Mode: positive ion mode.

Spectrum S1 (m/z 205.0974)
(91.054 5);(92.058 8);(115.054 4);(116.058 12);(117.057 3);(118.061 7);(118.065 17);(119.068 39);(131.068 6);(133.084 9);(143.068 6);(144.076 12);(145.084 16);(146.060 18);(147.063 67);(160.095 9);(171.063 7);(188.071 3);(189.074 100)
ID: Composition C11H13N2O2+; not identified further. Much of the strong signal is not assigned to this ion. Elutes at 3.0 min.

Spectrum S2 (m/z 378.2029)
(70.065 22) C4H8N+;(72.081 16) C4H10N+;(91.054 7) C7H7+;(116.071 82) C5H10NO2+;(119.049 8) C8H7O+;(136.076 100) C8H10NO+;(190.122 4);(235.144 66) C13H19N2O2+;(263.139 35) C14H19N2O3+
ID: Tentatively Tyr-Val-Pro, CC(C)C(NC(=O)C(N)Cc1ccc(O)cc1)C(=O)N1CCCC1C(=O)O or a related isomer (C19H27N3O5, [M+H]+). Likely class: Carboxylic acids and derivatives. Elutes at 3.2 min.
Structure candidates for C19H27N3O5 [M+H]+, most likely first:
- Val-Tyr-Pro, CC(C)C(N)C(=O)NC(Cc1ccc(O)cc1)C(=O)N1CCCC1C(=O)O (0.27)
- Tyr-Val-Pro, CC(C)C(NC(=O)C(N)Cc1ccc(O)cc1)C(=O)N1CCCC1C(=O)O (0.20)
- other (0.53)

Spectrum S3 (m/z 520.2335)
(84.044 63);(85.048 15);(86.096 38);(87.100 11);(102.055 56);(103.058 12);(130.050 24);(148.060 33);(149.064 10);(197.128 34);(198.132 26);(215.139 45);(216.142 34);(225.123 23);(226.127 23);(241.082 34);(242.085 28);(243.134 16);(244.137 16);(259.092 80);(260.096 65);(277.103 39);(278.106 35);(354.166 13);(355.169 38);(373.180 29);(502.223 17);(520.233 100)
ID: Likely formula C21H34N4O11 ([M+H]+, ion C21H35N4O11+). Likely class: Polypeptides. What was isolated is the M+1 isotope of that ion. Elutes at 2.5 min.

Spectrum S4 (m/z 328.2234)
(69.070 4) C5H9+;(70.065 27) C4H8N+;(71.068 7);(72.081 50) C4H10N+;(73.084 15);(86.096 74) C5H12N+;(87.100 30);(116.071 100) C5H10NO2+;(117.074 43);(185.165 41) C10H21N2O+;(186.168 62);(213.160 19) C11H21N2O2+;(214.163 36)
ID: Tentatively Leu-Val-Pro, CC(C)CC(N)C(=O)NC(C(=O)N1CCCC1C(=O)O)C(C)C or a related isomer (C16H29N3O4, [M+H]+). Likely class: Carboxylic acids and derivatives. Elutes at 3.7 min.
Structure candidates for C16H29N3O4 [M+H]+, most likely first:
- Ile-Val-Pro, CCC(C)C(N)C(=O)NC(C(=O)N1CCCC1C(=O)O)C(C)C (0.10)
- Val-Ile-Pro, CCC(C)C(NC(=O)C(N)C(C)C)C(=O)N1CCCC1C(=O)O (0.08)
- Leu-Val-Pro, CC(C)CC(N)C(=O)NC(C(=O)N1CCCC1C(=O)O)C(C)C (0.06)
- Val-Leu-Pro, CC(C)CC(NC(=O)C(N)C(C)C)C(=O)N1CCCC1C(=O)O (0.04)
- other (0.72)

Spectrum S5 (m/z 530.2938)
(72.081 24) C4H10N+;(84.044 3) C4H6NO+;(86.096 14) C5H12N+;(129.102 8) C6H13N2O+;(130.050 6) C5H8NO3+;(133.061 5) C4H9N2O3+;(136.039 3) C7H6NO2+;(147.076 10) C5H11N2O3+;(157.097 4) C7H13N2O2+;(171.113 8) C8H15N2O2+;(185.056 7) C7H9N2O4+;(202.082 5) C7H12N3O4+;(214.119 4) C9H16N3O3+;(225.160 3) C12H21N2O2+;(226.082 8) C9H12N3O4+;(227.066 7) C9H11N2O5+;(243.109 3) C9H15N4O4+;(244.093 22) C9H14N3O5+;(261.119 38) C9H17N4O5+;(270.181 6) C13H24N3O3+;(271.140 5) C11H19N4O4+;(360.188 6) C14H26N5O6+;(384.224 20) C17H30N5O5+;(385.208 3) C17H29N4O6+;(417.209 3) C16H29N6O7+;(512.283 5) C22H38N7O7+;(513.267 11) C22H37N6O8+;(530.293 100) precursor
ID: Tentatively CCC(C)C(N)C(=O)NCC(=O)NC(C(=O)NC(CC(N)=O)C(=O)NC(CCC(N)=O)C(=O)O)C(C)C or a related isomer (C22H39N7O8, [M+H]+). Likely class: Polypeptides. Elutes at 3.0 min.
Structure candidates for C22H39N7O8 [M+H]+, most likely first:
- CCC(C)C(N)C(=O)NCC(=O)NC(C(=O)NC(CC(N)=O)C(=O)NC(CCC(N)=O)C(=O)O)C(C)C (0.11)
- CC(C)CC(N)C(=O)NCC(=O)NC(C(=O)NC(CC(N)=O)C(=O)NC(CCC(N)=O)C(=O)O)C(C)C (in silico) (0.03)
- other (0.86)

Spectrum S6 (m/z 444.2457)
(70.065 42) C4H8N+;(71.068 10);(84.044 4) C4H6NO+;(86.096 8) C5H12N+;(130.050 12) C5H8NO3+;(147.076 26) C5H11N2O3+;(148.079 10);(173.128 9) C8H17N2O2+;(174.132 5);(187.108 4) C8H15N2O3+;(227.103 7) C10H15N2O4+;(228.106 5);(244.129 99) C10H18N3O4+;(245.133 100)
ID: Likely formula C19H33N5O7 ([M+H]+, ion C19H34N5O7+). Elutes at 3.2 min.
Structure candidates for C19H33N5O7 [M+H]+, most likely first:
- CCC(C)C(NC(=O)C(N)CO)C(=O)N1CCCC1C(=O)NC(CCC(N)=O)C(=O)O (in silico) (0.07)
- CC(C)CC(NC(=O)C(N)CO)C(=O)N1CCCC1C(=O)NC(CCC(N)=O)C(=O)O (in silico) (0.06)
- other (0.87)

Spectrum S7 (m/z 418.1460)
(84.044 79) C4H6NO+;(102.055 100) C4H8NO2+;(114.055 9) C5H8NO2+;(130.050 51) C5H8NO3+;(148.060 88);(241.082 18) C10H13N2O5+;(243.097 7) C10H15N2O5+;(259.092 17) C10H15N2O6+;(271.092 21) C11H15N2O6+
ID: Likely formula C16H23N3O10 ([M+H]+, ion C16H24N3O10+). Elutes at 3.7 min.

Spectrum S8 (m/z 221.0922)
(103.054 4);(104.049 6) C7H6N+;(130.065 69) C9H8N+;(132.044 48) C8H6NO+;(157.076 19) C10H9N2+;(158.060 56) C10H8NO+;(175.087 100) C10H11N2O+;(204.065 5) C11H10NO3+;(221.092 28) precursor
ID: [M+H]+ of C11H12N2O3; best candidate, uncertain: Oxindolylalanine, NC(CC1C(=O)Nc2ccccc21)C(=O)O. Likely class: Indoles and derivatives. Elutes at 3.1 min.
Structure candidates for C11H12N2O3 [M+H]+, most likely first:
- Oxindolylalanine, NC(CC1C(=O)Nc2ccccc21)C(=O)O (0.64)
- O=C(O)C1CC2c3ccccc3NOC2N1 (0.04)
- 2-(3-amino-2-oxo-3,4-dihydro-1H-quinolin-4-yl)acetic acid, NC1C(=O)Nc2ccccc2C1CC(=O)O (0.04)
- O=C(O)C1CC2(O)c3ccccc3NC2N1 (0.03)
- other (0.25)

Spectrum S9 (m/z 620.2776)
(84.044 76) C4H6NO+;(86.096 77) C5H12N+;(87.100 20);(102.055 58) C4H8NO2+;(130.050 31) C5H8NO3+;(148.060 73);(187.144 23) C9H19N2O2+;(197.129 55) C10H17N2O2+;(198.132 36);(213.087 25) C9H13N2O4+;(215.139 25) C10H19N2O3+;(231.098 33) C9H15N2O5+;(241.082 56) C10H13N2O5+;(242.085 34);(259.092 75) C10H15N2O6+;(260.096 46);(277.103 26) C10H17N2O7+;(326.171 36) C15H24N3O5+;(327.175 44);(345.185 19);(388.135 25) C15H22N3O9+;(389.139 32);(406.146 25) C15H24N3O10+;(407.149 36);(473.225 26) C20H33N4O9+;(474.228 100);(508.197 20);(603.271 44)
ID: Likely formula C25H41N5O13 ([M+H]+, ion C25H42N5O13+). Likely class: Polypeptides. Elutes at 2.2 min.
Structure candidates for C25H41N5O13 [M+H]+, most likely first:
- CC(C)CC(N)C(=O)NC(C(=O)NC(CCC(=O)O)C(=O)NC(CCC(=O)O)C(=O)NC(CCC(=O)O)C(=O)O)C(C)O (in silico) (0.10)
- other (0.90)

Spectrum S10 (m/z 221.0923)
(94.065 3);(103.054 4);(104.049 6) C7H6N+;(130.065 100) C9H8N+;(132.044 48) C8H6NO+;(157.076 41) C10H9N2+;(158.060 73) C10H8NO+;(175.087 97) C10H11N2O+;(186.055 3);(203.082 27) C11H11N2O2+;(204.066 4) C11H10NO3+;(221.092 20) precursor
ID: [M+H]+ of C11H12N2O3; best candidate, uncertain: Oxindolylalanine, NC(CC1C(=O)Nc2ccccc21)C(=O)O. Likely class: Indoles and derivatives. Elutes at 1.9 min.
Structure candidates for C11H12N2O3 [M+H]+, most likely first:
- Oxindolylalanine, NC(CC1C(=O)Nc2ccccc21)C(=O)O (0.63)
- O=C(O)C1CC2c3ccccc3NOC2N1 (0.04)
- 2-(3-amino-2-oxo-3,4-dihydro-1H-quinolin-4-yl)acetic acid, NC1C(=O)Nc2ccccc2C1CC(=O)O (0.04)
- O=C(O)C1CC2(O)c3ccccc3NC2N1 (0.03)
- other (0.26)

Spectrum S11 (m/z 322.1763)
(72.081 43) C4H10N+;(120.081 100) C8H10N+;(219.149 45) C13H19N2O+;(223.108 28) C11H15N2O3+;(247.144 17) C14H19N2O2+
ID: [M+H]+ of C16H23N3O4; probably Val-Phe-Gly, CC(C)C(N)C(=O)NC(Cc1ccccc1)C(=O)NCC(=O)O or a near isomer. Likely class: Polypeptides. Elutes at 3.0 min.
Structure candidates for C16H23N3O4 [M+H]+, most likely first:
- Val-Phe-Gly, CC(C)C(N)C(=O)NC(Cc1ccccc1)C(=O)NCC(=O)O (0.77)
- other (0.23)

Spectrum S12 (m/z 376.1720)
(69.070 3);(70.029 10) C3H4NO+;(70.065 5) C4H8N+;(74.024 7) C2H4NO2+;(84.044 49) C4H6NO+;(85.028 3);(86.096 37) C5H12N+;(102.055 44) C4H8NO2+;(130.050 11) C5H8NO3+;(132.102 19) C6H14NO2+;(133.061 3);(144.066 3);(154.050 6) C7H8NO3+;(171.077 3);(172.060 8) C7H10NO4+;(182.045 23) C8H8NO4+;(197.128 9) C10H17N2O2+;(199.071 14) C8H11N2O4+;(217.082 84) C8H13N2O5+;(228.050 8) C9H10NO6+;(243.134 9) C11H19N2O4+;(245.077 100) C9H13N2O6+;(294.145 4) C14H20N3O4+;(312.155 5) C14H22N3O5+;(358.161 6) C15H24N3O7+;(376.171 8) precursor
ID: Tentatively Asp-Glu-Leu, CC(C)CC(NC(=O)C(CCC(=O)O)NC(=O)C(N)CC(=O)O)C(=O)O or a related isomer (C15H25N3O8, [M+H]+). Elutes at 4.0 min.
Structure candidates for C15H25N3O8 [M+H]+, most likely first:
- Asp-Glu-Ile, CCC(C)C(NC(=O)C(CCC(=O)O)NC(=O)C(N)CC(=O)O)C(=O)O (0.09)
- Asp-Glu-Leu, CC(C)CC(NC(=O)C(CCC(=O)O)NC(=O)C(N)CC(=O)O)C(=O)O (0.08)
- other (0.83)

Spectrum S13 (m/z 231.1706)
(55.054 17) C4H7+;(69.070 3);(72.081 100) C4H10N+;(86.096 35) C5H12N+;(132.102 9) C6H14NO2+;(185.165 4) C10H21N2O+;(231.170 7) precursor
ID: Tentatively Valylleucine, CC(C)CC(NC(=O)C(N)C(C)C)C(=O)O or a related isomer (C11H22N2O3, [M+H]+). Likely class: Carboxylic acids and derivatives. Elutes at 2.3 min.
Structure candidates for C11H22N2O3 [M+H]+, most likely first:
- Valylleucine, CC(C)CC(NC(=O)C(N)C(C)C)C(=O)O (0.58)
- ValylIsoleucine, CCC(C)C(NC(=O)C(N)C(C)C)C(=O)O (0.04)
- other (0.38)

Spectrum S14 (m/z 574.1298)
(97.028 12) C5H5O2+;(136.062 100) C5H6N5+;(227.066 3);(268.104 8) C10H14N5O4+;(348.070 7);(574.130 35) precursor
ID: Tentatively Nc1ncnc2c1ncn2C1OC(COP(=O)(O)OCC2OC(n3ccc(=O)[nH]c3=O)C(O)C2O)C(O)C1O or a related isomer (C19H24N7O12P, [M+H]+). Elutes at 2.7 min.
Structure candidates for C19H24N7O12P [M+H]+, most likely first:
- Nc1ncnc2c1ncn2C1OC(CO)C(OP(=O)(O)OCC2OC(n3ccc(=O)[nH]c3=O)C(O)C2O)C1O (0.16)
- Uridylyladenosine, Nc1ncnc2c1ncn2C1OC(COP(=O)(O)OC2C(CO)OC(n3ccc(=O)[nH]c3=O)C2O)C(O)C1O (0.07)
- Nc1ncnc2c1ncn2C1OC(COP(=O)(O)OCC2OC(n3ccc(=O)[nH]c3=O)C(O)C2O)C(O)C1O (0.03)
- other (0.74)

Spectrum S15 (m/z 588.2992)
(74.060 8) C3H8NO+;(115.050 16) C4H7N2O2+;(157.061 15) C6H9N2O3+;(167.045 5) C7H7N2O3+;(185.056 12) C7H9N2O4+;(187.108 87) C8H15N2O3+;(188.111 38);(198.087 12) C8H12N3O3+;(199.091 6);(202.082 39) C7H12N3O4+;(203.086 16);(259.104 6) C9H15N4O5+;(268.093 14) C11H14N3O5+;(269.096 12);(285.119 91) C11H17N4O5+;(286.123 67) C20H16NO+;(303.130 45) C11H19N4O6+;(304.133 34) C20H18NO2+;(356.193 8) C15H26N5O5+;(357.196 11);(366.178 6) C16H24N5O5+;(367.181 10);(374.204 7) C15H28N5O6+;(375.207 12);(384.188 53) C16H26N5O6+;(385.191 98);(402.199 54) C16H28N5O7+;(403.202 100)
ID: Likely formula C24H41N7O10 ([M+H]+, ion C24H42N7O10+). Elutes at 2.4 min.

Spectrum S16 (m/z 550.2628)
(110.071 63) C5H8N3+;(137.071 8) C7H9N2O+;(165.066 9) C8H9N2O2+;(193.061 6) C9H9N2O3+;(209.103 6) C9H13N4O2+;(227.114 22) C9H15N4O3+;(415.209 13) C20H27N6O4+;(443.204 15) C21H27N6O5+;(461.214 5) C21H29N6O6+;(522.774 6);(532.251 100) C24H34N7O7+;(550.262 61) precursor
ID: Tentative composition C24H36N7O8+. Elutes at 4.0 min.

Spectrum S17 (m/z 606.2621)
(84.044 32) C4H6NO+;(86.096 17) C5H12N+;(102.055 26) C4H8NO2+;(140.071 28) C7H10NO2+;(141.074 12);(168.066 12) C8H10NO3+;(181.061 11) C8H9N2O3+;(185.092 11) C8H13N2O3+;(203.103 56) C8H15N2O4+;(204.106 29);(217.082 39) C8H13N2O5+;(218.085 21);(231.098 53) C9H15N2O5+;(232.101 28);(243.134 17) C11H19N2O4+;(244.137 12);(245.077 76) C9H13N2O6+;(246.080 40);(346.125 43) C13H20N3O8+;(347.128 47);(359.164 14);(376.172 27) C15H26N3O8+;(377.175 32);(448.175 12);(458.160 12);(475.168 37) C18H27N4O11+;(476.171 100);(589.255 29)
ID: Likely formula C24H39N5O13 ([M+H]+, ion C24H40N5O13+). Elutes at 3.8 min.

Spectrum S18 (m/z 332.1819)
(72.081 100) C4H10N+;(88.039 4) C3H6NO2+;(118.086 15) C5H12NO2+;(127.087 4) C6H11N2O+;(143.118 3);(152.071 4);(169.097 17) C8H13N2O2+;(187.108 40) C8H15N2O3+;(198.076 6) C9H12NO4+;(215.103 61) C9H15N2O4+;(233.113 37) C9H17N2O5+;(332.182 4) precursor
ID: Tentatively Val-Asp-Val, CC(C)C(N)C(=O)NC(CC(=O)O)C(=O)NC(C(=O)O)C(C)C or a related isomer (C14H25N3O6, [M+H]+). Elutes at 3.0 min.
Structure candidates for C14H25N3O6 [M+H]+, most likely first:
- Val-Asp-Val, CC(C)C(N)C(=O)NC(CC(=O)O)C(=O)NC(C(=O)O)C(C)C (0.61)
- other (0.39)

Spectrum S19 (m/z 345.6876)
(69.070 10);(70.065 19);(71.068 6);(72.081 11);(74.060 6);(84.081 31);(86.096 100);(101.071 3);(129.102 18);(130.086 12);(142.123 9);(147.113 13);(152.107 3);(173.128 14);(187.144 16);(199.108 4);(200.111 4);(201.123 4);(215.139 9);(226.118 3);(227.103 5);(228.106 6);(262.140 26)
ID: Small ions: 142.123 C8H16NO+, 130.086 C6H12NO2+, 129.102 C6H13N2O+, 86.096 C5H12N+, 84.081 C5H10N+, 74.060 C3H8NO+, 72.081 C4H10N+, 70.065 C4H8N+, 69.070 C5H9+. Possible markers: 86.096 (leucine or isoleucine immonium), 84.081 (lysine or pipecolate immonium), 70.065 (proline immonium). Elutes at 2.2 min.

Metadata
Acquired on: Orbitrap Fusion Lumos
Preparation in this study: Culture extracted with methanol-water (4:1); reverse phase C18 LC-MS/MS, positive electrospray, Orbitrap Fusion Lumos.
Study design: Escherichia coli BL21(DE3) expressing a Bifidobacterium bile salt hydrolase is grown overnight with bile acids. Two sets were tested: unconjugated cholic and deoxycholic acid (CD) and conjugated taurocholic and glycocholic acid (TG). Untreated cultures and medium-only controls are included.
This injection: bile acid set: conjugated (TG); genotype: expressing Bifidobacterium bile salt hydrolase; run type: medium control; extract: methanol-water (4:1); strain: BL21(DE3); material: bacterial culture; method: C18 reverse phase, positive ESI, Orbitrap Fusion Lumos
Data set: Bile salt hydrolase (BSH) recombinant Escherichia coli treated with Cholic acid / Deoxycholic acid, and Taurocholic acid / Glyocholic acid
Keywords: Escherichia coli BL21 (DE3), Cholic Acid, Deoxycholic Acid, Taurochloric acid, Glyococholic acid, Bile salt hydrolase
